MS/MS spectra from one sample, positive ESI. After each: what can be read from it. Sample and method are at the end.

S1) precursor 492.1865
weak [up to 4%]:
130.0642 173.1072 227.0665 144.0788 200.0844 242.1277 240.0722 168.0829 198.0641 215.0660 256.0740 214.0585 330.0980 143.0740 184.0753 158.0572 158.0958 256.1054
medium [4 to 15%]:
229.0975 [C13H13N2O2+] 228.0794 [C17H10N+] 185.0708 [C11H9N2O+] 201.1003 244.0725 226.0611 [C12H8N3O2+]
strong [15 to 50%]:
213.1021 [C13H13N2O+] 199.0865 [C12H11N2O+] 183.0920 [C12H11N2+]
very strong [over 50%]:
185.1070 [C12H13N2+]
Interpretation: The ion is C25H26N5O6+. Class: Diazanaphthalenes. A better scan would help confirm this. Estimated probability 0.96. Observed at 4.2 min.

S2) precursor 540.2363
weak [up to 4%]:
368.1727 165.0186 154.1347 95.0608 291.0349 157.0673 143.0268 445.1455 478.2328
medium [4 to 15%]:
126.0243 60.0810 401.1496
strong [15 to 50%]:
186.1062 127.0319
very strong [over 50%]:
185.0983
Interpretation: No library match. Tentative formulas, best first: C25H38N3O8S+, score 0.16. Fragments with one fitting formula: 60.0810 C3H10N+. Observed at 4.3 min.

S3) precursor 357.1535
weak [up to 4%]:
179.0692 183.0286 163.0401 67.0534 191.0701 193.0500 167.0355 219.0641 207.0625 207.1365 187.0414 233.1188 229.1214 83.0838 86.0949 187.1118 209.0456 153.0178 55.0531 118.0868
medium [4 to 15%]:
205.0506 257.1162 [C16H17O3+ (loss of CH8O5)] 109.1008 [C8H13+] 191.0328 [C10H7O4+ (loss of C7H18O4)] 139.0394 [C7H7O3+]
strong [15 to 50%]:
165.0178 [C8H5O4+ (loss of C9H20O4)]
very strong [over 50%]:
293.1381 [C16H21O5+ (loss of CH2O2 + H2O)] 275.1274 [C16H19O4+ (loss of CH6O4)]
Interpretation: Likely formula C17H24O8 ([M+H]+, ion C17H25O8+). Estimated probability 0.75. Observed at 4.2 min.

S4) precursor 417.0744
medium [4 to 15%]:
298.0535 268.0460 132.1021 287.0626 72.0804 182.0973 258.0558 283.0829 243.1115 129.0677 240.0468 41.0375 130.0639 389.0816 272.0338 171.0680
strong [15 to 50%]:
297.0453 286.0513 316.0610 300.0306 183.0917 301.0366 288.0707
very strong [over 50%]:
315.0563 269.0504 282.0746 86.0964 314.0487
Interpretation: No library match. Tentative formulas, best first: C19H17N2O7S+, score 0.27. Fragments with one fitting formula: 132.1021 C6H14NO2+, 86.0964 C5H12N+, 72.0804 C4H10N+. Often a marker: 86.0964 (leucine or isoleucine immonium); isomers are possible. Observed at 4.2 min.

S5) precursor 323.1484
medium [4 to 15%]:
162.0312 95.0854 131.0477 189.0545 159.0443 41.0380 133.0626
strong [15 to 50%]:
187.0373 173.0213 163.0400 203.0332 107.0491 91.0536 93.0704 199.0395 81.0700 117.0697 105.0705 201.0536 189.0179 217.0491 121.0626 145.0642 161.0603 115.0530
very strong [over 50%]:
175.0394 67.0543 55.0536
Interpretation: Likely metal adduct ion. Estimated probability 0.61. Observed at 4.3 min.

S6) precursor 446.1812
weak [up to 4%]:
446.1809 [precursor] 410.1596 429.1697 168.0785
medium [4 to 15%]:
230.0927 [C12H12N3O2+]
strong [15 to 50%]:
199.0871 [C12H11N2O+]
very strong [over 50%]:
428.1717 [C24H22N5O3+ (loss of H2O)]
Interpretation: Likely Fumiquinazoline a, CC1NC2N(C1=O)c1ccccc1C2(O)CC1C(O)=NC(C)c2nc3ccccc3c(=O)n21 or a close isomer (C24H23N5O4, [M+H]+). Estimated probability 0.71. Observed at 4.3 min.
Ranked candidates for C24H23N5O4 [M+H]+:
- Fumiquinazoline a, CC1NC2N(C1=O)c1ccccc1C2(O)CC1C(O)=NC(C)c2nc3ccccc3c(=O)n21 (0.41)
- none of these (0.59)

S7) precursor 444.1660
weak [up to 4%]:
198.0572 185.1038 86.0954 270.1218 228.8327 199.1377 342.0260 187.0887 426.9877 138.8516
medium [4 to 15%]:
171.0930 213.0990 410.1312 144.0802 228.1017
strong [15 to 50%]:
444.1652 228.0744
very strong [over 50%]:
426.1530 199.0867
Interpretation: The ion is C24H22N5O4+. A better scan would help confirm this. Observed at 4.3 min.

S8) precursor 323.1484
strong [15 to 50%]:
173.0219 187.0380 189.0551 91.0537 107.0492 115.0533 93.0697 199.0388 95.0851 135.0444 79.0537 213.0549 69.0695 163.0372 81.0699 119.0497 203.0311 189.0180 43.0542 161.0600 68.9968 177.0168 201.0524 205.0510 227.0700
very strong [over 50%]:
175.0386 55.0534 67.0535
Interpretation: Likely metal adduct ion. Estimated probability 0.61. Observed at 4.2 min.

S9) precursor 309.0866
weak [up to 4%]:
291.1540 292.0778 291.0418 259.1198 268.1038 206.0840
strong [15 to 50%]:
263.0811 [C16H11N2O2+ (loss of CH2O2)]
very strong [over 50%]:
309.0869 [precursor] 291.0765 [C17H11N2O3+ (loss of H2O)]
Interpretation: [M+H]+ of C17H12N2O4; best candidate, uncertain: Flazin, O=C(O)c1cc2c([nH]c3ccccc32)c(-c2ccc(CO)o2)n1. Estimated probability 0.69. Observed at 4.3 min.
Ranked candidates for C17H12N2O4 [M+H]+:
- Flazin, O=C(O)c1cc2c([nH]c3ccccc32)c(-c2ccc(CO)o2)n1 (0.69)
- Chaetominedione, O=c1[nH]c(=O)c(-c2ccc(CO)o2)c2[nH]c3ccccc3cc1-2 (0.06)
- O=C(O)c1ccc2c(=O)n3c(c(O)c2n1)-c1ccccc1CC3 (0.03)
- O=C1c2ncccc2-c2[nH]c(=O)c3cc(CO)c(CO)cc3c21 (0.03)
- none of these (0.19)

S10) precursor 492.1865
weak [up to 4%]:
426.1589 428.1691 230.0999 214.1041 412.1402 86.0963 199.0845 240.0771 173.0694 262.0823 201.0984 429.1683 226.0635 173.1299 252.0639 474.1783 255.1353 244.2404 492.1873 [precursor]
medium [4 to 15%]:
228.0758 [C12H10N3O2+] 185.1055 256.0712 [C13H10N3O3+] 245.0732 438.1542 [C25H20N5O3+ (loss of 3 H2O)]
strong [15 to 50%]:
244.0726 [C14H12O4+•]
very strong [over 50%]:
213.1020 [C13H13N2O+] 229.0964 [C13H13N2O2+] 456.1650 [C25H22N5O4+ (loss of 2 H2O)]
Interpretation: Likely formula C25H25N5O6 ([M+H]+, ion C25H26N5O6+). Class: Diazanaphthalenes. A better scan would help confirm this. Estimated probability 0.88. Observed at 4.2 min.
Ranked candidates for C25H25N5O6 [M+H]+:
- CC1(CO)NC2N(C1=O)c1ccccc1C2(O)CC1C(=O)NC(C)(O)c2nc3ccccc3c(=O)n21 (in silico) (0.10)
- none of these (0.90)

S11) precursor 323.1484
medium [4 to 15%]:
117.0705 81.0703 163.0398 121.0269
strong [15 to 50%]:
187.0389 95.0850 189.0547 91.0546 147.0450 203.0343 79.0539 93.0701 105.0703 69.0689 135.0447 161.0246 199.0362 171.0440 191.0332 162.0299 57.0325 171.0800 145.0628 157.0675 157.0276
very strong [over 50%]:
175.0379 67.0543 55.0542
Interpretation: Likely metal adduct ion. Estimated probability 0.61. Observed at 4.2 min.

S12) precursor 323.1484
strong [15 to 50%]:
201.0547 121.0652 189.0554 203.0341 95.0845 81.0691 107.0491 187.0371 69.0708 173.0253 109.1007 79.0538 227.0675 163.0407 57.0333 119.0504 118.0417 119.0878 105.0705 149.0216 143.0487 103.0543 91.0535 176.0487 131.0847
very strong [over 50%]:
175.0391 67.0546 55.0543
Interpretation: Likely metal adduct ion. Estimated probability 0.61. Observed at 4.3 min.

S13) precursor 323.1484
weak [up to 4%]:
259.1328 [C16H19O3+ (loss of CH2O2 + H2O)] 261.1488 [C16H21O3+ (loss of CH2O3)] 175.0368 95.0843 120.0819 193.0462 207.0666 187.0370 165.0142 279.1482 109.1018 288.1234 205.0564 231.0668 287.0352 199.0353
medium [4 to 15%]:
269.1163 [C17H17O3+ (loss of 3 H2O)]
strong [15 to 50%]:
287.1268 [C17H19O4+ (loss of 2 H2O)] 305.1381 [C17H21O5+ (loss of H2O)]
very strong [over 50%]:
323.1482 [precursor]
Interpretation: Likely formula C17H22O6 ([M+H]+, ion C17H23O6+). Estimated probability 0.87. Observed at 4.2 min.

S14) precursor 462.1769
weak [up to 4%]:
200.0819 213.1021 154.0648 240.0767 172.0941 130.0644 169.0759
medium [4 to 15%]:
185.1066 [C12H13N2+] 228.0765 [C12H10N3O2+] 144.0809 [C10H10N+]
strong [15 to 50%]:
199.0865 [C12H11N2O+]
very strong [over 50%]:
171.0916 [C11H11N2+]
Interpretation: Tentative composition C24H24N5O5+. Class: Diazanaphthalenes. Estimated probability 0.89. Observed at 4.2 min.

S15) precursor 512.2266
weak [up to 4%]:
141.0683 203.0679 77.0358
medium [4 to 15%]:
197.0947 147.0792 [C10H11O+] 187.1122 [C13H15O+] 95.0506 95.0847 [C7H11+] 43.0173 [C2H3O+] 159.0806 [C11H11O+] 93.0697 [C7H9+] 122.0720 81.0701 [C6H9+] 201.0934 164.0804 79.0539 [C6H7+] 175.0730 150.0920 [C9H12NO+] 123.0800 [C8H11O+] 378.1697 [C23H24NO4+ (loss of C5H10O4)] 119.0845 [C9H11+] 130.0759 105.0695 [C8H9+] 219.0990
strong [15 to 50%]:
107.0491 [C7H7O+]
very strong [over 50%]:
121.0649 [C8H9O+] 234.1128 [C13H16NO3+] 128.0701 [C6H10NO2+]
Interpretation: Tentative composition C28H34NO8+. Estimated probability 0.57. Observed at 4.3 min.

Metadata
Organism or sample type: Penicillium atrosanguineum
Acquired on: 6545 Q-TOF LC/MS
Preparation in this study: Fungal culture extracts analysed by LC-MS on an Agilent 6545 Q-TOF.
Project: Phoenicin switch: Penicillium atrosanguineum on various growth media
